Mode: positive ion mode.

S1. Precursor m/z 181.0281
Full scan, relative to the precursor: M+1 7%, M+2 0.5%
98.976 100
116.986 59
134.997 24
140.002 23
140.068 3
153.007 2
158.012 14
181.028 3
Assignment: Reads as calcium adduct ion (CaC6H9N2O2+). tR 20.6 min. Energy setting: 30.

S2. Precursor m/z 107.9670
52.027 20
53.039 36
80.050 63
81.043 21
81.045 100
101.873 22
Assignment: Formula: undetermined. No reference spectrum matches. tR 20.6 min. Energy setting: 30.

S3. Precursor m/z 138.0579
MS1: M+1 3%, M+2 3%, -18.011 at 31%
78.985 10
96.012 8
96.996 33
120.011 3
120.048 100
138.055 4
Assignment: Losses from the precursor: H2O to 120.048, C3H9N to 78.985. Formula: undetermined. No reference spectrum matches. tR 20.6 min. Energy setting: 30.

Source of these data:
Source: Mus musculus
Acquired on: Thermo Q Exactive HF-X Orbitrap
This injection: treatment: fed (control); genotype: wild type; method: HILIC positive mode; extract: acetonitrile/methanol/water 4/4/2; material: Liver; chromatography: HILIC; Merck ZIC-HILIC (2.1x100 mm, 3.5 μm)
Title: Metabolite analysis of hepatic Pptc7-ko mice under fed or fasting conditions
